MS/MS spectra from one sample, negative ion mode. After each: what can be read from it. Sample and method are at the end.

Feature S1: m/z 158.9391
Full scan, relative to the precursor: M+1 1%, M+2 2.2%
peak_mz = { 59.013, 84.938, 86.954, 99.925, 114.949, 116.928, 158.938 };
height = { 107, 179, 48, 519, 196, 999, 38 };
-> Reads as inorganic or metal-containing ion. It comes off at 264 s. CE 35.

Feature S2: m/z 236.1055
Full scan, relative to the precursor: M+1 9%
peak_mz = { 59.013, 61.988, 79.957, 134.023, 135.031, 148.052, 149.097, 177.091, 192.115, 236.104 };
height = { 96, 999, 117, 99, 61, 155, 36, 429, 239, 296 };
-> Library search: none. Candidate ion formulas, none certain: C9H19NO4P-, score 0.23. Precursor loses CO2 to 192.115. Small ions: 59.013 C2H3O2-. It comes off at 264 s. CE 35.

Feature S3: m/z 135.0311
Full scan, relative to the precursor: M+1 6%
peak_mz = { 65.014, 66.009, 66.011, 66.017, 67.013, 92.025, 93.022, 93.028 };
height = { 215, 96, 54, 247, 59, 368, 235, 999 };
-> Assigned ions: 92.025 C4H2N3-, 65.014 C3HN2-. Ion C5H3N4O-, likely [M-H]- of C5H4N4O; structure open. Some main peaks are unassigned, so the spectrum may be mixed. It comes off at 264 s. CE 35.

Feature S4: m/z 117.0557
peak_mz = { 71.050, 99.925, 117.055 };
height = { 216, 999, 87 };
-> The ion is C5H9O3-. A better scan would help confirm this. Some main peaks are unassigned, so the spectrum may be mixed. The spectrum may be mixed. It comes off at 264 s. CE 35.

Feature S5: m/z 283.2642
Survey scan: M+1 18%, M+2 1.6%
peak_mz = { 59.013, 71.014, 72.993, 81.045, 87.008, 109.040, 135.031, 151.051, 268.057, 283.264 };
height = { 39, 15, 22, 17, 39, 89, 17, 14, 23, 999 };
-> Fragment formulas: 71.014 C3H3O2-, 59.013 C2H3O2-. Ion C18H35O2-, likely [M-H]- of C18H36O2; structure open. It comes off at 264 s. CE 35.

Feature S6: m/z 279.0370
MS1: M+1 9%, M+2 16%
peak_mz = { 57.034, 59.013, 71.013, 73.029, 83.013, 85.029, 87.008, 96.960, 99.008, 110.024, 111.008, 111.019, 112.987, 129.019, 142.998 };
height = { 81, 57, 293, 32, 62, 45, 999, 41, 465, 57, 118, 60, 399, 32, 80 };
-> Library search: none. Candidate ion formulas, none certain: C10H7N4O6-, score 0.85; C10H15O5S2-, score 0.14. The first would be C10H8N4O6 as [M-H]-. Assuming C10H7N4O6-: fragments: 112.987 C4HO4-, 99.008 C4H3O3-, 87.008 C3H3O3-, 71.013 C3H3O2-. It comes off at 265 s. CE 35.

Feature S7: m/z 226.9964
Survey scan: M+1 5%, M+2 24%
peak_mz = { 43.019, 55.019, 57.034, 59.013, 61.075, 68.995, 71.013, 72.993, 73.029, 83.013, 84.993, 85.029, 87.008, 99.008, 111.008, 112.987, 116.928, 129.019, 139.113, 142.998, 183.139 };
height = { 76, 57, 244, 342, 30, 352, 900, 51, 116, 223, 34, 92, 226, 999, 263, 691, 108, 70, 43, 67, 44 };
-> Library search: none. Candidate ion formulas, none certain: C5H8O8P-, score 0.70; C6H8ClO7-, score 0.22. The first would be C5H9O8P as [M-H]-. Assuming C5H8O8P-: fragment formulas: 99.008 C4H3O3-, 71.013 C3H3O2-. It comes off at 265 s. CE 35.

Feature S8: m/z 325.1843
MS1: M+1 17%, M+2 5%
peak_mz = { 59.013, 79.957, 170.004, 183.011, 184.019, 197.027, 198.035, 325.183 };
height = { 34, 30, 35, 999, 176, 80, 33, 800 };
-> Fragments: 197.027 C9H9O3S-, 183.011 C8H7O3S-. [M-H]- of C18H30O3S; a weak lead is 4-dodecan-6-ylbenzenesulfonic acid, CCCCCCC(CCCCC)c1ccc(S(=O)(=O)O)cc1 or something close to it. Class: Benzene and substituted derivatives. It comes off at 265 s. CE 35.
Chance of each structure for C18H30O3S [M-H]-: 0.30 4-dodecan-3-ylbenzenesulfonic acid, CCCCCCCCCC(CC)c1ccc(S(=O)(=O)O)cc1; 0.09 4-dodecan-2-ylbenzenesulfonic acid, CCCCCCCCCCC(C)c1ccc(S(=O)(=O)O)cc1; 0.03 4-dodecan-6-ylbenzenesulfonic acid, CCCCCCC(CCCCC)c1ccc(S(=O)(=O)O)cc1; 0.03 4-(4,6,8-trimethylnonan-3-yl)benzenesulfonic acid, CCC(c1ccc(S(=O)(=O)O)cc1)C(C)CC(C)CC(C)C; 0.55 something else

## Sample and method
Sample origin: Homo sapiens
Mass spectrometer: Thermo Orbitrap Fusion Lumos Tribrid
Method: HILIC negative
Time: day 28 after CAR T infusion
Clinical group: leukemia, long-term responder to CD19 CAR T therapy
Material: bone marrow serum
Treatment: CD19 CAR T cell therapy
Sample: sample source: Bone marrow serum
Project: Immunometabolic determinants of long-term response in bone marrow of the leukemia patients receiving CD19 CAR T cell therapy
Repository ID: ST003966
